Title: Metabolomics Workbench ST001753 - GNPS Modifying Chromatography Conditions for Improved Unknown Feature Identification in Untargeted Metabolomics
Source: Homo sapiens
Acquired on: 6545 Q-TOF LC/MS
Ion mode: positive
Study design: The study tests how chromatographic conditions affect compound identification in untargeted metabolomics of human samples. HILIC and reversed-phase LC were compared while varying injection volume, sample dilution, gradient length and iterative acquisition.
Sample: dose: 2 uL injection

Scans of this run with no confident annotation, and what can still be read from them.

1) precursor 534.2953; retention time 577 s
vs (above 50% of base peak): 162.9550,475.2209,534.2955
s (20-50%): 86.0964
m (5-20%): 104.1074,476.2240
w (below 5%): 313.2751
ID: Likely formula C24H50NO7P ([M+K]+, ion C24H50KNO7P+). Confidence 0.99.
Peak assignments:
  86.0964 = C5H12N+
  104.1074 = C5H14NO+
  162.9550 = C2H5KO4P+
  475.2209 = C21H41KO7P+ (loss of C3H9N)
  534.2955 = C24H50KNO7P+ (precursor)

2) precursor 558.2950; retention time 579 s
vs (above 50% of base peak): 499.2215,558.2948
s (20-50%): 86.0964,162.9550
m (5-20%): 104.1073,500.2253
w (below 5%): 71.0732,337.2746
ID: Likely formula C26H50NO7P ([M+K]+, ion C26H50KNO7P+). Confidence 0.75.
Peak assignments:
  86.0964 = C5H12N+
  104.1073 = C5H14NO+
  162.9550 = C2H5KO4P+
  337.2746 = C21H37O3+
  499.2215 = C23H41KO7P+ (loss of C3H9N)
  558.2948 = C26H50KNO7P+ (precursor)

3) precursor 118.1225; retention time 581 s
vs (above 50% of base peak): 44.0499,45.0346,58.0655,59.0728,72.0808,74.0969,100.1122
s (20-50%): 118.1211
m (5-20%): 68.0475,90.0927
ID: [M+H]+ of C6H15NO, probably N,N-Diethylethanolamine, CCN(CC)CCO. Confidence 0.80.
Candidates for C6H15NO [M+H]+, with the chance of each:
  80% N,N-Diethylethanolamine, CCN(CC)CCO
  20% not listed
Peak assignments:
  44.0499 = C2H6N+ (loss of C4H10O)
  58.0655 = C3H8N+ (loss of C3H8O)
  72.0808 = C4H10N+ (loss of C2H6O)
  74.0969 = C4H12N+ (loss of C2H4O)
  100.1122 = C6H14N+ (loss of H2O)
  118.1211 = C6H16NO+ (precursor)

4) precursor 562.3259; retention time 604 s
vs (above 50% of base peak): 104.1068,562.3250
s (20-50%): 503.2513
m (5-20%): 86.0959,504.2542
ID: Probably LPC 18:0, C26H54NO7P, as [M+K]+. Confidence 0.86.
Peak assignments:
  86.0959 = C5H12N+
  104.1068 = C5H14NO+
  503.2513 = C23H45KO7P+ (loss of C3H9N)
  562.3250 = C26H54KNO7P+ (precursor)

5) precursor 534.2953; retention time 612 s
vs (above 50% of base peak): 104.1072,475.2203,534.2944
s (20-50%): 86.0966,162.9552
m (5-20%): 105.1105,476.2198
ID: A weak lead: LPC 16:0, C24H50NO7P, [M+K]+. Confidence 0.63.
Peak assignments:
  86.0966 = C5H12N+
  104.1072 = C5H14NO+
  162.9552 = C2H5KO4P+
  475.2203 = C21H41KO7P+ (loss of C3H9N)
  476.2198 = C20H40KNO7P+ (loss of C4H10)
  534.2944 = C24H50KNO7P+ (precursor)

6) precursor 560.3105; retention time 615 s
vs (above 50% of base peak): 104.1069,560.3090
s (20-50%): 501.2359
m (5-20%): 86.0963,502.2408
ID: Probably LPC 18:1, C26H52NO7P, as [M+K]+. Confidence 0.89.
Peak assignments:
  86.0963 = C5H12N+
  104.1069 = C5H14NO+
  501.2359 = C23H43KO7P+ (loss of C3H9N)
  560.3090 = C26H52KNO7P+ (precursor)

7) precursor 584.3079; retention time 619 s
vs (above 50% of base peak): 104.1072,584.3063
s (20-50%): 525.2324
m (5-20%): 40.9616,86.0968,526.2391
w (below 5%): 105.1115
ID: Losses from the precursor: C3H9N to 525.2324. Small ions: 104.1072 C5H14NO+, 86.0968 C5H12N+. Often a marker: 104.1072 (choline); isomers are possible.

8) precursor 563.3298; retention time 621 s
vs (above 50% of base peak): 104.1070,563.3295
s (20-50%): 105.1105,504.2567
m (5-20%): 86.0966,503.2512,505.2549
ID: Losses from the precursor: C3H9N to 504.2567. Small ions: 104.1070 C5H14NO+, 86.0966 C5H12N+. Often a marker: 104.1070 (choline); isomers are possible.

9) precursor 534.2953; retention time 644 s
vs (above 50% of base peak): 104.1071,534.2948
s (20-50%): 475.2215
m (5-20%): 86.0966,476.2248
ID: Probably LPC 16:0, C24H50NO7P, as [M+K]+. Confidence 0.82.
Peak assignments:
  86.0966 = C5H12N+
  104.1071 = C5H14NO+
  475.2215 = C21H41KO7P+ (loss of C3H9N)
  534.2948 = C24H50KNO7P+ (precursor)

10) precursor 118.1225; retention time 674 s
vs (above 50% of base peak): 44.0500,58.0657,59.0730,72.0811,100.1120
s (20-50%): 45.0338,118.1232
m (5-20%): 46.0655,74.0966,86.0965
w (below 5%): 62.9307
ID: [M+H]+ of C6H15NO, probably N,N-Diethylethanolamine, CCN(CC)CCO. Confidence 0.80.
Candidates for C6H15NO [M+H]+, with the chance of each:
  80% N,N-Diethylethanolamine, CCN(CC)CCO
  20% not listed
Peak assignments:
  44.0500 = C2H6N+ (loss of C4H10O)
  45.0338 = C2H5O+ (loss of C4H11N)
  46.0655 = C2H8N+ (loss of C4H8O)
  58.0657 = C3H8N+ (loss of C3H8O)
  72.0811 = C4H10N+ (loss of C2H6O)
  74.0966 = C4H12N+ (loss of C2H4O)
  86.0965 = C5H12N+ (loss of CH4O)
  100.1120 = C6H14N+ (loss of H2O)
  118.1232 = C6H16NO+ (precursor)

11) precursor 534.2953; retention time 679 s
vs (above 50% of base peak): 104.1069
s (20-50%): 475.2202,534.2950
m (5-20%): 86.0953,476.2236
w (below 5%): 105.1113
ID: Probably LPC 16:0, C24H50NO7P, as [M+K]+. Confidence 0.82.
Peak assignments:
  86.0953 = C5H12N+
  104.1069 = C5H14NO+
  475.2202 = C21H41KO7P+ (loss of C3H9N)
  534.2950 = C24H50KNO7P+ (precursor)

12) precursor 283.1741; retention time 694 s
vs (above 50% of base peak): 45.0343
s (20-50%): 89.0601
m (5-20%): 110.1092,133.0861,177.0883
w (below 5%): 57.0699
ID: Tentatively Hexaethylene glycol, OCCOCCOCCOCCOCCOCCO (C12H26O7, [M+H]+). Confidence 0.69.
Candidates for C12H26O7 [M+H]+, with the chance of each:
  69% Hexaethylene glycol, OCCOCCOCCOCCOCCOCCO
  31% not listed
Peak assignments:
  45.0343 = C2H5O+
  89.0601 = C4H9O2+
  133.0861 = C6H13O3+

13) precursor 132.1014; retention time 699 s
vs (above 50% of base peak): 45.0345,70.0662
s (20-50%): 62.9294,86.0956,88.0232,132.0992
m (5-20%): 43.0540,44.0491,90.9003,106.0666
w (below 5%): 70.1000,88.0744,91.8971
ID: Composition C6H14NO2+; not identified further. A better scan would help confirm this.

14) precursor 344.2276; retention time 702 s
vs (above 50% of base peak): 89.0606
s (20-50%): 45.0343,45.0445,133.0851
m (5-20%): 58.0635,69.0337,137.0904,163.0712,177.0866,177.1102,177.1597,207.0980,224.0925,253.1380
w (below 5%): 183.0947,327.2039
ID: Small ions: 89.0606 C4H9O2+, 69.0337 C4H5O+, 45.0343 C2H5O+. Often a marker: 89.0606 (polyethylene glycol unit); isomers are possible.

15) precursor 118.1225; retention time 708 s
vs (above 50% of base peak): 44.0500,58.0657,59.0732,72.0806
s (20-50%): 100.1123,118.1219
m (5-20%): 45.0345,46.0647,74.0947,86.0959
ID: [M+H]+ of C6H15NO, probably N,N-Diethylethanolamine, CCN(CC)CCO. Confidence 0.80.
Candidates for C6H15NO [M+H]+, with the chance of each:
  80% N,N-Diethylethanolamine, CCN(CC)CCO
  20% not listed
Peak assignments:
  44.0500 = C2H6N+ (loss of C4H10O)
  45.0345 = C2H5O+ (loss of C4H11N)
  46.0647 = C2H8N+ (loss of C4H8O)
  58.0657 = C3H8N+ (loss of C3H8O)
  72.0806 = C4H10N+ (loss of C2H6O)
  86.0959 = C5H12N+ (loss of CH4O)
  100.1123 = C6H14N+ (loss of H2O)
  118.1219 = C6H16NO+ (precursor)

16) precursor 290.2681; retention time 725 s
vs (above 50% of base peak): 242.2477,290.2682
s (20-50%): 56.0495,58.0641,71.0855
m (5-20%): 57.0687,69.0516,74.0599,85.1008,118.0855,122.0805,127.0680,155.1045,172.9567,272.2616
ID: Tentatively N,N-bis(2-hydroxyethyl)dodecan-1-amine oxide, CCCCCCCCCCCC[N+]([O-])(CCO)CCO or a related isomer (C16H35NO3, [M+H]+). Confidence 0.51.
Candidates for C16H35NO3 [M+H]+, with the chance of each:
  30% N,N-bis(2-hydroxyethyl)dodecan-1-amine oxide, CCCCCCCCCCCC[N+]([O-])(CCO)CCO
  70% not listed
Peak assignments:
  56.0495 = C3H6N+
  58.0641 = C3H8N+
  71.0855 = C5H11+
  74.0599 = C3H8NO+
  85.1008 = C6H13+
  118.0855 = C5H12NO2+
  122.0805 = C4H12NO3+
  242.2477 = C15H32NO+ (loss of CH4O2)
  290.2682 = C16H36NO3+ (precursor)

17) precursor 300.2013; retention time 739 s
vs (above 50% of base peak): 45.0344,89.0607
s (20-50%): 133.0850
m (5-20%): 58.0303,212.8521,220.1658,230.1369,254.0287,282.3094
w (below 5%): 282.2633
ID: Composition C12H30NO7+; not identified further.

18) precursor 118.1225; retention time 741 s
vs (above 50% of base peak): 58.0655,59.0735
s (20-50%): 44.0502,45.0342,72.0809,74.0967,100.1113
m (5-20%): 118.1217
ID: [M+H]+ of C6H15NO, probably N,N-Diethylethanolamine, CCN(CC)CCO. Confidence 0.80.
Candidates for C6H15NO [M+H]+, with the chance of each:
  80% N,N-Diethylethanolamine, CCN(CC)CCO
  20% not listed
Peak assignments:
  44.0502 = C2H6N+ (loss of C4H10O)
  45.0342 = C2H5O+ (loss of C4H11N)
  58.0655 = C3H8N+ (loss of C3H8O)
  72.0809 = C4H10N+ (loss of C2H6O)
  74.0967 = C4H12N+ (loss of C2H4O)
  100.1113 = C6H14N+ (loss of H2O)
  118.1217 = C6H16NO+ (precursor)

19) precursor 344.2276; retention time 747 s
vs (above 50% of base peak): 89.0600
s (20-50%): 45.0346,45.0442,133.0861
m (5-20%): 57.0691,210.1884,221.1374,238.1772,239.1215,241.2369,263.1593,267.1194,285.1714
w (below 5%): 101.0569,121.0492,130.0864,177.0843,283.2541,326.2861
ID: Small ions: 133.0861 C6H13O3+, 89.0600 C4H9O2+, 57.0691 C4H9+. Often a marker: 133.0861 (polyethylene glycol unit), 89.0600 (polyethylene glycol unit); isomers are possible.

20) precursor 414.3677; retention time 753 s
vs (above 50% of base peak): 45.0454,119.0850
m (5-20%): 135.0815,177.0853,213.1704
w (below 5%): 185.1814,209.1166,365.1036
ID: Formula candidates: C23H48N3O3+ (54% of fragment height). The first would be C23H47N3O3 as [M+H]+. Small ions: 119.0850 C9H11+.

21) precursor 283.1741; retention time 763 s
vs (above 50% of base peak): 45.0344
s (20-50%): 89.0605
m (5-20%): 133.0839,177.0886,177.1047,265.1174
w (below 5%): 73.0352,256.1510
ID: Likely formula C12H26O7 ([M+H]+, ion C12H27O7+). A better scan would help confirm this. Confidence 0.77.
Candidates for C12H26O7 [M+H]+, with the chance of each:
  24% Hexaethylene glycol, OCCOCCOCCOCCOCCOCCO
  76% not listed
Peak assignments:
  45.0344 = C2H5O+
  89.0605 = C4H9O2+

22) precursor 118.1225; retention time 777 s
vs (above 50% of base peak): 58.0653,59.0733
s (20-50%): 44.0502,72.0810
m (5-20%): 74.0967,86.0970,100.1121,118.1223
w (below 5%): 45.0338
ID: [M+H]+ of C6H15NO, probably N,N-Diethylethanolamine, CCN(CC)CCO. Confidence 0.80.
Candidates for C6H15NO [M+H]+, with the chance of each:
  80% N,N-Diethylethanolamine, CCN(CC)CCO
  20% not listed
Peak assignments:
  44.0502 = C2H6N+ (loss of C4H10O)
  58.0653 = C3H8N+ (loss of C3H8O)
  72.0810 = C4H10N+ (loss of C2H6O)
  74.0967 = C4H12N+ (loss of C2H4O)
  86.0970 = C5H12N+ (loss of CH4O)
  100.1121 = C6H14N+ (loss of H2O)
  118.1223 = C6H16NO+ (precursor)
